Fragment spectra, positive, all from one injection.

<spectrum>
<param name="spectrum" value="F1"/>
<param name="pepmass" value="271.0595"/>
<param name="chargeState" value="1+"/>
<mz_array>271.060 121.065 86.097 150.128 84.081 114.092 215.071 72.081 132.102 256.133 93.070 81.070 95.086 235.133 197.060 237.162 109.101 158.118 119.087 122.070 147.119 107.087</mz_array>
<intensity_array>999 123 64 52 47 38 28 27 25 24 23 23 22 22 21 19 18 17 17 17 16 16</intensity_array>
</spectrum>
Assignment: Precursor loses C2H2O3 to 197.060. Fragments with one fitting formula: 93.070 C7H9+, 86.097 C5H12N+, 84.081 C5H10N+, 81.070 C6H9+, 72.081 C4H10N+. Possible markers: 86.097 (leucine or isoleucine immonium), 84.081 (lysine or pipecolate immonium). Retention 178 s.

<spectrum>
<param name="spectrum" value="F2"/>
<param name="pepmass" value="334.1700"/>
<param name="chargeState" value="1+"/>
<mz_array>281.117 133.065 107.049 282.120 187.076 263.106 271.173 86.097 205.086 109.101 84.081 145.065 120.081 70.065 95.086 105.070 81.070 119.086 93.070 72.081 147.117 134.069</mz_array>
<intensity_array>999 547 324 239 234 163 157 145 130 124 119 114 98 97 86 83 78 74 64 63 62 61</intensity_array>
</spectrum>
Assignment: Best ion formula, uncertain: C15H28NO5S+. This scan alone may not settle the call. (p = 0.72). Retention 171 s.
Peaks: m/z 205.086 C12H13O3+ loss of C3H15NO2S; m/z 187.076 C12H11O2+ loss of C3H17NO3S; m/z 147.117 C11H15+ loss of C4H13NO5S; m/z 145.065 C10H9O+ loss of C5H19NO4S; m/z 133.065 C9H9O+; m/z 120.081 C8H10N+; m/z 119.086 C9H11+; m/z 109.101 C8H13+; m/z 107.049 C7H7O+; m/z 105.070 C8H9+; m/z 95.086 C7H11+; m/z 93.070 C7H9+; m/z 86.097 C5H12N+; m/z 84.081 C5H10N+; m/z 81.070 C6H9+; m/z 72.081 C4H10N+; m/z 70.065 C4H8N+

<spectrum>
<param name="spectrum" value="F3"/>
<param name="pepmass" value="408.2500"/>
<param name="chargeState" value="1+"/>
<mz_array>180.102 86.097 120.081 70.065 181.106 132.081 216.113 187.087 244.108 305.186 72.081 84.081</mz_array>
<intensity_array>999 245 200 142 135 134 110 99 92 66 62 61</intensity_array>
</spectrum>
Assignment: Fragments with one fitting formula: 132.081 C9H10N+, 120.081 C8H10N+, 86.097 C5H12N+, 84.081 C5H10N+, 72.081 C4H10N+, 70.065 C4H8N+. Possible markers: 120.081 (phenylalanine immonium), 86.097 (leucine or isoleucine immonium). Candidate ion formulas, none certain: C21H34N3O5+ (88% of fragment height). Retention 174 s.

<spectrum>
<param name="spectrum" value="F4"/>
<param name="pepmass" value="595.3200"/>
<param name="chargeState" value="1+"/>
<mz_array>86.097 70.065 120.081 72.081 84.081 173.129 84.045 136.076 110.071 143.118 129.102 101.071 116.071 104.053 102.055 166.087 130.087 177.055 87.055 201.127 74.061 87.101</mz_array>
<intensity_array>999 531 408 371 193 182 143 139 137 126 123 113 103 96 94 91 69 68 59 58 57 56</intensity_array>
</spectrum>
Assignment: Fragments with one fitting formula: 120.081 C8H10N+, 116.071 C5H10NO2+, 102.055 C4H8NO2+, 101.071 C4H9N2O+, 87.055 C3H7N2O+, 86.097 C5H12N+, 84.081 C5H10N+, 84.045 C4H6NO+, 74.061 C3H8NO+, 72.081 C4H10N+, 70.065 C4H8N+. Possible markers: 120.081 (phenylalanine immonium), 86.097 (leucine or isoleucine immonium), 84.081 (lysine or pipecolate immonium). Retention 172 s.

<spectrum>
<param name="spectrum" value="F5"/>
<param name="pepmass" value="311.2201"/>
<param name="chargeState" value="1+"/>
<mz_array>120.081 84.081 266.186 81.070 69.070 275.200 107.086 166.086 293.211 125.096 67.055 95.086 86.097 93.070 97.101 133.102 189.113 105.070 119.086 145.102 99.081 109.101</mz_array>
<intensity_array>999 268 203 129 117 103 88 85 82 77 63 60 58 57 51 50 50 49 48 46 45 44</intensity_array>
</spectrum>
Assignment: Precursor loses 2 H2O to 275.200. Fragments with one fitting formula: 120.081 C8H10N+, 107.086 C8H11+, 97.101 C7H13+, 95.086 C7H11+, 93.070 C7H9+, 86.097 C5H12N+, 84.081 C5H10N+, 81.070 C6H9+, 69.070 C5H9+, 67.055 C5H7+. Possible markers: 120.081 (phenylalanine immonium), 84.081 (lysine or pipecolate immonium). Retention 175 s.

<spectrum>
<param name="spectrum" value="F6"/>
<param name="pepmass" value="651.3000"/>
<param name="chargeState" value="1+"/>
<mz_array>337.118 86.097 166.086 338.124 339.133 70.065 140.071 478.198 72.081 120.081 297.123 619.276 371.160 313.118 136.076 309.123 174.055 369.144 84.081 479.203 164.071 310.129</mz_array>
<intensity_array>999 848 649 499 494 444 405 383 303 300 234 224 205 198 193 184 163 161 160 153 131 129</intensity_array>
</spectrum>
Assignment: C34H43N4O9+; most likely C34H42N4O9 as [M+H]+. No structure assigned. (p = 0.85). Retention 176 s.
Peaks: m/z 619.276 C33H39N4O8+ loss of CH4O; m/z 371.160 C20H23N2O5+; m/z 369.144 C20H21N2O5+; m/z 339.133 C19H19N2O4+; m/z 337.118 C19H17N2O4+; m/z 313.118 C17H17N2O4+; m/z 310.129 C15H20NO6+; m/z 309.123 C18H17N2O3+; m/z 297.123 C17H17N2O3+; m/z 174.055 C10H8NO2+; m/z 166.086 C9H12NO2+; m/z 164.071 C9H10NO2+; m/z 140.071 C7H10NO2+; m/z 136.076 C8H10NO+; m/z 120.081 C8H10N+; m/z 86.097 C5H12N+; m/z 84.081 C5H10N+; m/z 72.081 C4H10N+; m/z 70.065 C4H8N+

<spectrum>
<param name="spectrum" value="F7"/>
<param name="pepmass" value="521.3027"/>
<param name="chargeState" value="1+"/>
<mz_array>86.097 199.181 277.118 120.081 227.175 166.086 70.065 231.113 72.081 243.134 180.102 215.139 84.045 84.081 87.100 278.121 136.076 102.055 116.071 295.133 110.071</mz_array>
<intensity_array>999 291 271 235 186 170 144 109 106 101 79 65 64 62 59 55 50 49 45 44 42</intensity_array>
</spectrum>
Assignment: Fragments with one fitting formula: 120.081 C8H10N+, 86.097 C5H12N+, 84.081 C5H10N+, 84.045 C4H6NO+, 72.081 C4H10N+, 70.065 C4H8N+. Possible markers: 120.081 (phenylalanine immonium), 86.097 (leucine or isoleucine immonium). Retention 173 s.

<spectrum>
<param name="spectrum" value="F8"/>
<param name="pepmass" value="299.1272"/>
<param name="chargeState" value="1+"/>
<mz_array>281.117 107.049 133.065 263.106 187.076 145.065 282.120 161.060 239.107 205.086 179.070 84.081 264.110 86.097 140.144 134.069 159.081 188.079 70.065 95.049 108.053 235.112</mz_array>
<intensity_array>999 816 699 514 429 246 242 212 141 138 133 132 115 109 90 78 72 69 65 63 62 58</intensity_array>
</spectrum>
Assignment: Precursor loses H2O to 281.117, 2 H2O to 263.106, C2H4O2 to 239.107. Fragments with one fitting formula: 140.144 C9H18N+, 86.097 C5H12N+, 84.081 C5H10N+, 70.065 C4H8N+. Candidate ion formulas, none certain: C13H20ClN4O2+ (85% of fragment height). Retention 171 s.

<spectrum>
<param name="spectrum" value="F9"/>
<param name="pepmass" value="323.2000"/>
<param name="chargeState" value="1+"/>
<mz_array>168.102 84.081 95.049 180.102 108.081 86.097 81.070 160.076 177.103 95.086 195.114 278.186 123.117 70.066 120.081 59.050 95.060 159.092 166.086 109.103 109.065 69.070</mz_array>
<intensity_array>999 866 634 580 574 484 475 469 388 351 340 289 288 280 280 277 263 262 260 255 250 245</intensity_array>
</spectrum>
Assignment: Fragments with one fitting formula: 123.117 C9H15+, 120.081 C8H10N+, 109.103 C8H13+, 108.081 C7H10N+, 95.086 C7H11+, 95.060 C5H7N2+, 86.097 C5H12N+, 84.081 C5H10N+, 81.070 C6H9+, 70.066 C4H8N+, 69.070 C5H9+, 59.050 C3H7O+. Possible markers: 120.081 (phenylalanine immonium), 86.097 (leucine or isoleucine immonium), 84.081 (lysine or pipecolate immonium). Retention 178 s.

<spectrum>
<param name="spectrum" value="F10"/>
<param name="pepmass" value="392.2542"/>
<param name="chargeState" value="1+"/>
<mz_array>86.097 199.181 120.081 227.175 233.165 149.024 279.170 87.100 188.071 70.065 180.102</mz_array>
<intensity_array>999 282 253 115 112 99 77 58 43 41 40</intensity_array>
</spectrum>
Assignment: [M+H]+ of C21H33N3O4; a weak lead is Leu-Ile-Phe, CCC(C)C(NC(=O)C(N)CC(C)C)C(=O)NC(Cc1ccccc1)C(=O)O or something close to it. Class: Polypeptides. (p = 0.52). Retention 171 s.
Candidates for C21H33N3O4 [M+H]+, with the chance of each: Leu-Leu-Phe, CC(C)CC(N)C(=O)NC(CC(C)C)C(=O)NC(Cc1ccccc1)C(=O)O (0.14); Ile-Leu-Phe, CCC(C)C(N)C(=O)NC(CC(C)C)C(=O)NC(Cc1ccccc1)C(=O)O (0.05); Ile-Ile-Phe, CCC(C)C(N)C(=O)NC(C(=O)NC(Cc1ccccc1)C(=O)O)C(C)CC (0.04); Leu-Ile-Phe, CCC(C)C(NC(=O)C(N)CC(C)C)C(=O)NC(Cc1ccccc1)C(=O)O (0.03); something else (0.74)
Peaks: m/z 279.170 C15H23N2O3+ loss of C6H11NO; m/z 233.165 C14H21N2O+ loss of C7H13NO3; m/z 227.175 C12H23N2O2+ loss of C9H11NO2; m/z 199.181 C11H23N2O+ loss of C10H11NO3; m/z 188.071 C11H10NO2+; m/z 180.102 C10H14NO2+; m/z 149.024 C8H5O3+; m/z 120.081 C8H10N+; m/z 86.097 C5H12N+; m/z 70.065 C4H8N+

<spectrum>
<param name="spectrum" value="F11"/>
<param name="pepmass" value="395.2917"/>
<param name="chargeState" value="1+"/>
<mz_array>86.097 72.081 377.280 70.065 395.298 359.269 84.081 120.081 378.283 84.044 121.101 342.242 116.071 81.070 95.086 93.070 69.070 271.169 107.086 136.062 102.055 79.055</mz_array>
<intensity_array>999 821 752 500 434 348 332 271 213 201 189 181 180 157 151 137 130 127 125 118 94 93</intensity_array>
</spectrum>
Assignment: C22H39N2O4+; most likely C22H38N2O4 as [M+H]+. No structure assigned. (p = 0.90). Retention 176 s.
Peaks: m/z 377.280 C22H37N2O3+ loss of H2O; m/z 359.269 C22H35N2O2+ loss of 2 H2O; m/z 342.242 C22H32NO2+ loss of 2 H2O + NH3; m/z 136.062 C7H8N2O+•; m/z 120.081 C8H10N+; m/z 116.071 C5H10NO2+; m/z 107.086 C8H11+; m/z 102.055 C4H8NO2+; m/z 95.086 C7H11+; m/z 93.070 C7H9+; m/z 86.097 C5H12N+; m/z 84.081 C5H10N+; m/z 84.044 C4H6NO+; m/z 81.070 C6H9+; m/z 79.055 C6H7+; m/z 72.081 C4H10N+; m/z 70.065 C4H8N+; m/z 69.070 C5H9+

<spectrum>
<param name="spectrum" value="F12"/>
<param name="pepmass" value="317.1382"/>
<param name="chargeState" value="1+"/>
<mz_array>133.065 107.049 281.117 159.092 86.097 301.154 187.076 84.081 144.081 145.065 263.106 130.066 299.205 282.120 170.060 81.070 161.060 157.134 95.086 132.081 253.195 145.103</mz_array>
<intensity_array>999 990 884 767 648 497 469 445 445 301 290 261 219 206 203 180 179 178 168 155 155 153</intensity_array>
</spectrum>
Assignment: Precursor loses 2 H2O to 281.117, 3 H2O to 263.106. Fragments with one fitting formula: 144.081 C10H10N+, 132.081 C9H10N+, 130.066 C9H8N+, 95.086 C7H11+, 86.097 C5H12N+, 84.081 C5H10N+, 81.070 C6H9+. Possible markers: 130.066 (indole methylene), 86.097 (leucine or isoleucine immonium), 84.081 (lysine or pipecolate immonium). Retention 172 s.

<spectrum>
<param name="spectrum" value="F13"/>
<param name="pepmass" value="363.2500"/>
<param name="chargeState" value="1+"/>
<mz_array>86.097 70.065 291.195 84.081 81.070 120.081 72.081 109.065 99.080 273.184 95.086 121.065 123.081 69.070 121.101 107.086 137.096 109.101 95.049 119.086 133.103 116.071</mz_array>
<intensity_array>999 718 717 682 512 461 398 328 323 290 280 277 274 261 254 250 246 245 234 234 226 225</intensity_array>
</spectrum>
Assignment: Fragments with one fitting formula: 120.081 C8H10N+, 119.086 C9H11+, 116.071 C5H10NO2+, 109.101 C8H13+, 107.086 C8H11+, 95.086 C7H11+, 86.097 C5H12N+, 84.081 C5H10N+, 81.070 C6H9+, 72.081 C4H10N+, 70.065 C4H8N+, 69.070 C5H9+. Possible markers: 120.081 (phenylalanine immonium), 86.097 (leucine or isoleucine immonium), 84.081 (lysine or pipecolate immonium). Retention 172 s.

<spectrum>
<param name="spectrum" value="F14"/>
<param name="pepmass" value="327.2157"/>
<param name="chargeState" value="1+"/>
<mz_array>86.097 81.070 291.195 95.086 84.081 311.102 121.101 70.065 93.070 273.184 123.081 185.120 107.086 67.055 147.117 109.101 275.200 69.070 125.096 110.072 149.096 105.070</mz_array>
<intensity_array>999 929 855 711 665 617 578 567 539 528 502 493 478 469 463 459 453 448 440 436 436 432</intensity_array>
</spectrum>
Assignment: Precursor loses 2 H2O to 291.195, 3 H2O to 273.184. Fragments with one fitting formula: 147.117 C11H15+, 109.101 C8H13+, 107.086 C8H11+, 105.070 C8H9+, 95.086 C7H11+, 93.070 C7H9+, 86.097 C5H12N+, 84.081 C5H10N+, 81.070 C6H9+, 70.065 C4H8N+, 69.070 C5H9+, 67.055 C5H7+. Possible markers: 86.097 (leucine or isoleucine immonium), 84.081 (lysine or pipecolate immonium), 70.065 (proline immonium). Retention 177 s.

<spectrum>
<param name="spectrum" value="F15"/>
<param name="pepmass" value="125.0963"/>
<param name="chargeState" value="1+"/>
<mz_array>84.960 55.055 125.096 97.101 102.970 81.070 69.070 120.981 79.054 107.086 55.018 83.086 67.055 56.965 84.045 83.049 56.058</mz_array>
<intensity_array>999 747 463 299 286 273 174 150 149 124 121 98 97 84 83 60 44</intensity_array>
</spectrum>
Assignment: C8H13O+; most likely C8H12O as [M+H]+. No structure assigned. (p = 0.74). Retention 170 s.
Peaks: m/z 125.096 C8H13O+ precursor; m/z 107.086 C8H11+ loss of H2O; m/z 97.101 C7H13+ loss of CO; m/z 83.086 C6H11+ loss of C2H2O; m/z 83.049 C5H7O+ loss of C3H6; m/z 81.070 C6H9+ loss of C2H4O; m/z 79.054 C6H7+ loss of C2H6O; m/z 69.070 C5H9+ loss of C3H4O; m/z 67.055 C5H7+ loss of C3H6O; m/z 55.055 C4H7+ loss of C4H6O; m/z 55.018 C3H3O+ loss of C5H10

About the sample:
Sample origin: Mus musculus
Acquired on: Q Exactive
Preparation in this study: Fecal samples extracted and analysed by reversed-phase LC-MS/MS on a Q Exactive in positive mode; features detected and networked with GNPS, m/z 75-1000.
Sample: method: RPLC positive mode Q Exactive; treatment: intermittent hypoxia and hypercapnia; time: age 10 weeks; material: feces; medium: high-fat diet; genotype: Ldlr knockout; health: obstructive sleep apnea model
Title: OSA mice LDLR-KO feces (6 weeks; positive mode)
